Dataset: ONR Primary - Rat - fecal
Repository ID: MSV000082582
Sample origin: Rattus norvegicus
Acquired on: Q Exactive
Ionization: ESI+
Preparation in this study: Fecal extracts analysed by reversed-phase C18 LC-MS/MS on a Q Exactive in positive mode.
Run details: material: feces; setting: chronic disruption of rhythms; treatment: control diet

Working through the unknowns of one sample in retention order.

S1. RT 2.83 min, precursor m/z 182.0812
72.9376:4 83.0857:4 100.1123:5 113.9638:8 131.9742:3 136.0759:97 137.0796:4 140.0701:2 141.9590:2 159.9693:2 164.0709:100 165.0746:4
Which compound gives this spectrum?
Likely formula C9H11NO3 ([M+H]+, ion C9H12NO3+).
Ranked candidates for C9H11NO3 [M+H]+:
- Tyrosine, NC(Cc1ccc(O)cc1)C(=O)O, p=0.13
- not listed, p=0.87
Peak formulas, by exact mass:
- 164.0709: C9H10NO2+ (loss of H2O)
- 136.0759: C8H10NO+ (loss of CH2O2)
- 83.0857: C6H11+ (loss of C3HNO3)

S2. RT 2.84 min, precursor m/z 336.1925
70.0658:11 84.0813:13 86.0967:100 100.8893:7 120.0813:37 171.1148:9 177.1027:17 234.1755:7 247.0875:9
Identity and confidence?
Tentatively Ile-Gly-Phe, CCC(C)C(N)C(=O)NCC(=O)NC(Cc1ccccc1)C(=O)O or a related isomer (C17H25N3O4, [M+H]+).
Ranked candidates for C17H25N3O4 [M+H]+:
- Ile-Gly-Phe, CCC(C)C(N)C(=O)NCC(=O)NC(Cc1ccccc1)C(=O)O, p=0.56
- Leu-Gly-Phe, CC(C)CC(N)C(=O)NCC(=O)NC(Cc1ccccc1)C(=O)O, p=0.15
- not listed, p=0.29
Peak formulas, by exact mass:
- 177.1027: C10H13N2O+
- 120.0813: C8H10N+
- 86.0967: C5H12N+
- 84.0813: C5H10N+
- 70.0658: C4H8N+

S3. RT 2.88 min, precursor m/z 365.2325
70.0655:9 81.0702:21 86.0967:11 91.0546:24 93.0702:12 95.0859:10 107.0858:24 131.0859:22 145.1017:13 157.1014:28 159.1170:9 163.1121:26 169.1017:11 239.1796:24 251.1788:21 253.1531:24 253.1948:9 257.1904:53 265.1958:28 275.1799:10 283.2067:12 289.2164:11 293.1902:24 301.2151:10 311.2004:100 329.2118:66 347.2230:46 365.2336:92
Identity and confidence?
Neutral losses: H2O to 347.2230, 2 H2O to 329.2118, 3 H2O to 311.2004. Fragments with one fitting formula: 163.1121 C11H15O+, 159.1170 C12H15+, 157.1014 C12H13+, 145.1017 C11H13+, 131.0859 C10H11+, 107.0858 C8H11+, 95.0859 C7H11+, 93.0702 C7H9+, 91.0546 C7H7+, 86.0967 C5H12N+, 81.0702 C6H9+, 70.0655 C4H8N+. Possible markers: 91.0546 (benzyl or tropylium).

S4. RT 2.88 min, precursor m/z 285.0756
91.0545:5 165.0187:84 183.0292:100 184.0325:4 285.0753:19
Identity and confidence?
Likely formula C16H12O5 ([M+H]+, ion C16H13O5+). Class: Flavonoids.
Peak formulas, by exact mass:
- 285.0753: C16H13O5+ (precursor)
- 183.0292: C8H7O5+
- 165.0187: C8H5O4+
- 91.0545: C7H7+

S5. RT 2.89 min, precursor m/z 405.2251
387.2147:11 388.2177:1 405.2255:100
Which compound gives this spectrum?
Tentative composition C21H34NaO6+.
Peak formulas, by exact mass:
- 405.2255: C21H34NaO6+ (precursor)
- 387.2147: C21H32NaO5+ (loss of H2O)

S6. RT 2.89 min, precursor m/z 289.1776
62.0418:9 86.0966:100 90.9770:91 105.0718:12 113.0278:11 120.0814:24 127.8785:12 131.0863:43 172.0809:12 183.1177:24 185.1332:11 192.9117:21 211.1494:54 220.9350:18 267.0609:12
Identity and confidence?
Fragments with one fitting formula: 86.0966 C5H12N+. Possible markers: 86.0966 (leucine or isoleucine immonium).

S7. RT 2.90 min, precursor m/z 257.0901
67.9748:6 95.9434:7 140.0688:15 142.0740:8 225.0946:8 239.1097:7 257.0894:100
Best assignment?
Tentative composition C12H14N2NaO3+. A better scan would help confirm this.

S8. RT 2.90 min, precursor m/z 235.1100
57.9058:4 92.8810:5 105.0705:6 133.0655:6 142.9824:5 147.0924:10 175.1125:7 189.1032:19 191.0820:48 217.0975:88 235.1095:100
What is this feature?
Likely formula C12H14N2O3 ([M+H]+, ion C12H15N2O3+).
Peak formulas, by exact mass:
- 235.1095: C12H15N2O3+ (precursor)
- 217.0975: C12H13N2O2+ (loss of H2O)
- 191.0820: C10H11N2O2+ (loss of C2H4O)
- 189.1032: C11H13N2O+ (loss of CH2O2)
- 147.0924: C9H11N2+ (loss of C3H4O3)
- 133.0655: C9H9O+
- 105.0705: C8H9+

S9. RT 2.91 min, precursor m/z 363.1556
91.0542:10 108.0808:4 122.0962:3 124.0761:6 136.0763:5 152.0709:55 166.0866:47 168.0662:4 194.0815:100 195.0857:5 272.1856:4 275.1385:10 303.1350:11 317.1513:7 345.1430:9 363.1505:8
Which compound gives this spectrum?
Tentative composition C18H23N2O6+.
Peak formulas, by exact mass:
- 317.1513: C17H21N2O4+ (loss of CH2O2)
- 303.1350: C16H19N2O4+ (loss of C2H4O2)
- 275.1385: C15H19N2O3+ (loss of C3H4O3)
- 194.0815: C10H12NO3+
- 168.0662: C8H10NO3+
- 166.0866: C9H12NO2+
- 152.0709: C8H10NO2+
- 136.0763: C8H10NO+
- 124.0761: C7H10NO+
- 91.0542: C7H7+

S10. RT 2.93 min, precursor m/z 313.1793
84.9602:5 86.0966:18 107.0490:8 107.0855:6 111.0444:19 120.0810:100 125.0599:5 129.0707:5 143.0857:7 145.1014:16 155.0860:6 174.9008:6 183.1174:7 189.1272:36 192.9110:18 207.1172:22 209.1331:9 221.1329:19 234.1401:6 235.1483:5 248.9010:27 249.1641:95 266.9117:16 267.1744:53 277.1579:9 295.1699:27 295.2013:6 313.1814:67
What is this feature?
Neutral losses: H2O to 295.1699, CH2O2 to 267.1744, CH2O2 + H2O to 249.1641. Fragments with one fitting formula: 155.0860 C12H11+, 145.1014 C11H13+, 143.0857 C11H11+, 120.0810 C8H10N+, 111.0444 C6H7O2+, 107.0855 C8H11+, 86.0966 C5H12N+. Possible markers: 120.0810 (phenylalanine immonium), 86.0966 (leucine or isoleucine immonium).

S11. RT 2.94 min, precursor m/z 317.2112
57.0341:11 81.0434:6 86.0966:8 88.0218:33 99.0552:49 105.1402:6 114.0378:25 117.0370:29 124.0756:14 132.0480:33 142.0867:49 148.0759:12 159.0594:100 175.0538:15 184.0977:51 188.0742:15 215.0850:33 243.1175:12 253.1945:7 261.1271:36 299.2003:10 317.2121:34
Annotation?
Tentative composition C20H29O3+.

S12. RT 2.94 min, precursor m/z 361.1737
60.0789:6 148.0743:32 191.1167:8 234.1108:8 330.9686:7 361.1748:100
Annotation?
Tentative composition C17H26N2NaO5+. A better scan would help confirm this.
Peak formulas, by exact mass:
- 361.1748: C17H26N2NaO5+ (precursor)
- 234.1108: C11H17NNaO3+
- 191.1167: C9H16N2NaO+
- 148.0743: C7H11NNaO+

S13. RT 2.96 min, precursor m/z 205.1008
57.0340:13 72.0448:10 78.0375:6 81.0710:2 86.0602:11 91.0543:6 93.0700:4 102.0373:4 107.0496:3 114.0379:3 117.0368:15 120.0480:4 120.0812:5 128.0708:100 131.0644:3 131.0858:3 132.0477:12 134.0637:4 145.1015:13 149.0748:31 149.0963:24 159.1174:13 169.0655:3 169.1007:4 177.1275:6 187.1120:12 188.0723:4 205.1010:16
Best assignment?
Likely formula C8H16N2O2S ([M+H]+, ion C8H17N2O2S+). A better scan would help confirm this.
Peak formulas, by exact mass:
- 205.1010: C8H17N2O2S+ (precursor)
- 149.0748: C5H13N2OS+ (loss of C3H4O)
- 134.0637: C5H12NOS+ (loss of C3H5NO)
- 132.0477: C5H10NOS+ (loss of C3H7NO)
- 128.0708: C6H10NO2+ (loss of C2H7NS)
- 120.0812: C8H10N+ (loss of H7NO2S)
- 120.0480: C4H10NOS+ (loss of C4H7NO)
- 117.0368: C5H9OS+ (loss of C3H8N2O)
- 102.0373: C4H8NS+
- 93.0700: C7H9+
- 91.0543: C7H7+
- 86.0602: C4H8NO+
- 78.0375: C2H8NS+
- 72.0448: C3H6NO+
- 57.0340: C3H5O+

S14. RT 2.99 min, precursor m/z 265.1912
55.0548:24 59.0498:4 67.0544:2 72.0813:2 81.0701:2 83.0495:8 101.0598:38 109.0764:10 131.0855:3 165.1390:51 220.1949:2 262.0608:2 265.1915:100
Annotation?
Tentative composition C15H25N2O2+.
Peak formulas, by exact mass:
- 265.1915: C15H25N2O2+ (precursor)
- 165.1390: C10H17N2+
- 131.0855: C10H11+
- 109.0764: C6H9N2+
- 101.0598: C5H9O2+
- 83.0495: C5H7O+
- 81.0701: C6H9+
- 59.0498: C3H7O+
- 55.0548: C4H7+

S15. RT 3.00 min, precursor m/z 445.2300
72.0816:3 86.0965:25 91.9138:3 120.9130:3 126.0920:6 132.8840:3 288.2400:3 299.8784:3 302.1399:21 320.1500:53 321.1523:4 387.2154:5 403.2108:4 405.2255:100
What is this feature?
Fragments with one fitting formula: 126.0920 C7H12NO+, 86.0965 C5H12N+. Possible markers: 86.0965 (leucine or isoleucine immonium).
